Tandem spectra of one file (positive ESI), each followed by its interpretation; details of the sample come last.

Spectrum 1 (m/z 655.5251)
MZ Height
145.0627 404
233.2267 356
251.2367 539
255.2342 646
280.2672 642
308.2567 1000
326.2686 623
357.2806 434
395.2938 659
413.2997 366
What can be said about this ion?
Ion C37H71N2O7+, likely [M+H]+ of C37H70N2O7; structure open. It comes off at 602 s.
Candidates for C37H70N2O7 [M+H]+, with the chance of each: CC(C)CCCCCCCCCCCC(=O)OC(CCCCCCCCCCCC(C)C)CC(=O)NCC(=O)NC(CO)C(=O)O: 47% | NAGlySer 15:0/17:0, CCCCCCCCCCCCCCC(=O)OC(CCCCCCCC)CCCCCCCC(=O)NCC(=O)NC(CO)C(=O)O: 11% | none of these: 42%
Peak assignments: 145.0627 = C5H9N2O3+ | 233.2267 = C17H29+ | 255.2342 = C16H31O2+ | 280.2672 = C18H34NO+ | 357.2806 = C24H37O2+ | 395.2938 = C22H39N2O4+

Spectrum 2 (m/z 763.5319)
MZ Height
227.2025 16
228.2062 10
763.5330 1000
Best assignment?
[M+Na]+ of C42H76O10; probably CCCCCCCCCCCC(=O)OCCOCCOCCOCCOCCOCCOCCOCCOc1ccc(CCCCCCCC)cc1 or a near isomer. Another ion of the same compound would help confirm this. It comes off at 570 s.
Peak assignments: 227.2025 = C14H27O2+ | 763.5330 = C42H76NaO10+ precursor

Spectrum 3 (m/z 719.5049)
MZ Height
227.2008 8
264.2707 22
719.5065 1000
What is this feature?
Composition C40H72NaO9+; not identified further. Another ion of the same compound would help confirm this. It comes off at 570 s.

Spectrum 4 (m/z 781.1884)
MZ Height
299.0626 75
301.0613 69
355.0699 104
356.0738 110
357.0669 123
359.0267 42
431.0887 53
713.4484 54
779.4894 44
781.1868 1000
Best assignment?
Likely siloxane background ion. A better scan would help confirm this. It comes off at 584 s.

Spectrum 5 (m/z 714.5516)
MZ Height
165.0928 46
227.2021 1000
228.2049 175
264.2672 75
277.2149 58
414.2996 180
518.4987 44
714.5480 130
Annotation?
[M+NH4]+ of C40H72O9; probably CCCCCCCCCCCC(=O)OCCOCCOCCOCCOCCOCCOCCOc1ccc(CCCCCCCC)cc1 or a near isomer. Likely class: Benzene and substituted derivatives. It comes off at 572 s.
Candidates for C40H72O9 [M+NH4]+, with the chance of each: CCCCCCCCCCCC(=O)OCCOCCOCCOCCOCCOCCOCCOc1ccc(CCCCCCCC)cc1: 70% | none of these: 30%
Peak assignments: 165.0928 = C10H13O2+ | 227.2021 = C14H27O2+ | 518.4987 = C34H64NO2+

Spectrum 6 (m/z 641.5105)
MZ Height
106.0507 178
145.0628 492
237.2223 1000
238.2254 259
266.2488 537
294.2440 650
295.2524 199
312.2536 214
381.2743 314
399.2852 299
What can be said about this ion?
Ion C36H69N2O7+, likely [M+H]+ of C36H68N2O7; structure open. It comes off at 590 s.
Candidates for C36H68N2O7 [M+H]+, with the chance of each: Topostin D (D640), CCCCCCCCCCCCCC(CC(=O)NCC(=O)NC(CO)C(=O)O)OC(=O)CCCCCCCCCCCC(C)C: 21% | CC(C)CCCCCCCCCCCC(=O)OC(CCCCCCCCCCC(C)C)CC(=O)NCC(=O)NC(CO)C(=O)O: 20% | NAGlySer 15:0/16:0, CCCCCCCCCCCCCCC(=O)OC(CCCCCCCC)CCCCCCC(=O)NCC(=O)NC(CO)C(=O)O: 13% | none of these: 46%
Peak assignments: 106.0507 = C3H8NO3+ | 145.0628 = C5H9N2O3+ | 237.2223 = C16H29O+ | 266.2488 = C17H32NO+ | 294.2440 = C18H32NO2+ | 312.2536 = C18H34NO3+

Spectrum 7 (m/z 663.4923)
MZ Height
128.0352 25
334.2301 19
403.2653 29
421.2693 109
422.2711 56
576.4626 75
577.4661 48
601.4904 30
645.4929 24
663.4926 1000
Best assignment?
[M+Na]+ of C36H68N2O7; a weak lead is Topostin D (D640), CCCCCCCCCCCCCC(CC(=O)NCC(=O)NC(CO)C(=O)O)OC(=O)CCCCCCCCCCCC(C)C or something close to it. It comes off at 592 s.
Candidates for C36H68N2O7 [M+Na]+, with the chance of each: CC(C)CCCCCCCCCCCC(=O)OC(CCCCCCCCCCC(C)C)CC(=O)NCC(=O)NC(CO)C(=O)O: 30% | Topostin D (D640), CCCCCCCCCCCCCC(CC(=O)NCC(=O)NC(CO)C(=O)O)OC(=O)CCCCCCCCCCCC(C)C: 11% | NAGlySer 15:0/16:0, CCCCCCCCCCCCCCC(=O)OC(CCCCCCCC)CCCCCCC(=O)NCC(=O)NC(CO)C(=O)O: 4% | CC(C)CCCCCCCCCCCC(CC(=O)NCC(=O)NC(CO)C(=O)O)OC(=O)CCCCCCCCCCC(C)C (in silico): 3% | none of these: 52%
Peak assignments: 128.0352 = C5H6NO3+ | 421.2693 = C21H38N2NaO5+ | 577.4661 = C34H61N2O5+ (loss of C2H7NaO2) | 663.4926 = C36H68N2NaO7+ precursor

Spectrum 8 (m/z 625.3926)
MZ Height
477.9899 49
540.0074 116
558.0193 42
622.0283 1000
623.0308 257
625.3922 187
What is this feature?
Ion formula probably C32H58NaO10+. Another ion of the same compound would help confirm this. Some main peaks are unassigned, so the spectrum may be mixed. It comes off at 585 s.

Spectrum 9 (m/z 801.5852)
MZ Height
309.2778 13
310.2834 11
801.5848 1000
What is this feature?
Ion C46H82NaO9+, likely [M+Na]+ of C46H82O9; structure open. Another ion of the same compound would help confirm this. It comes off at 624 s.
Peak assignments: 309.2778 = C18H38NaO2+ | 801.5848 = C46H82NaO9+ precursor

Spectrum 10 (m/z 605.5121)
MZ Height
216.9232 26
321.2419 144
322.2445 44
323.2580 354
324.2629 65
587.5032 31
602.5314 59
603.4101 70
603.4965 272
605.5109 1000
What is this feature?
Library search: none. Tentative formulas, best first: C33H69N2O7+, score 0.76. The first would be C33H68N2O7 as [M+H]+. Under C33H69N2O7+: fragments: 587.5032 C33H67N2O6+, 323.2580 C15H35N2O5+, 321.2419 C15H33N2O5+. It comes off at 611 s.

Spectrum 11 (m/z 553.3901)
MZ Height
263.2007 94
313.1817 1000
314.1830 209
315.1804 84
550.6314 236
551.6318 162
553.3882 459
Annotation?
Ion formula probably C30H58NaO5S+. It comes off at 591 s.
Candidates for C30H58O5S [M+Na]+, with the chance of each: Didodecyl 3,3'-sulphinylbispropionate, CCCCCCCCCCCCOC(=O)CC[S+]([O-])CCC(=O)OCCCCCCCCCCCC: 37% | none of these: 63%
Peak assignments: 313.1817 = C15H30NaO3S+ | 553.3882 = C30H58NaO5S+ precursor

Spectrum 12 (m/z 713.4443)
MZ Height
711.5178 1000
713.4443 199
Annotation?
Ion formula probably C36H66NaO12+. Another ion of the same compound would help confirm this. Some main peaks are unassigned, so the spectrum may be mixed. It comes off at 608 s.

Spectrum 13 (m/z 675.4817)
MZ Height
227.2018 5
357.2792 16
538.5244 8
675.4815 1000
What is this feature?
Ion formula probably C38H68NaO8+. It comes off at 575 s.
Peak assignments: 227.2018 = C14H27O2+ | 675.4815 = C38H68NaO8+ precursor

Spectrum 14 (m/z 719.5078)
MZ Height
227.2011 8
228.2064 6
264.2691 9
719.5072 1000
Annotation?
Composition C40H72NaO9+; not identified further. Another ion of the same compound would help confirm this. It comes off at 572 s.

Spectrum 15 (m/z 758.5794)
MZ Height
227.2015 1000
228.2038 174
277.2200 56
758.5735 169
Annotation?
[M+NH4]+ of C42H76O10; probably CCCCCCCCCCCC(=O)OCCOCCOCCOCCOCCOCCOCCOCCOc1ccc(CCCCCCCC)cc1 or a near isomer. It comes off at 569 s.
Candidates for C42H76O10 [M+NH4]+, with the chance of each: CCCCCCCCCCCC(=O)OCCOCCOCCOCCOCCOCCOCCOCCOc1ccc(CCCCCCCC)cc1: 77% | none of these: 23%
Peak assignments: 227.2015 = C14H27O2+ | 277.2200 = C18H29O2+

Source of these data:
Sample origin: Homo sapiens
Instrument: maXis
Preparation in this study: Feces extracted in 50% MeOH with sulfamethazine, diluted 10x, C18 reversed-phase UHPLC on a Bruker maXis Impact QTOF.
Method: C18 RP-UHPLC, Bruker maXis Impact
Extract: 50% methanol
Treatment: with buffer
Material: feces
Clinical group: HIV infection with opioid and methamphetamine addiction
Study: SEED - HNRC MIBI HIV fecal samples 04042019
Tags: CMI, SEED, HIV, fecal, Human
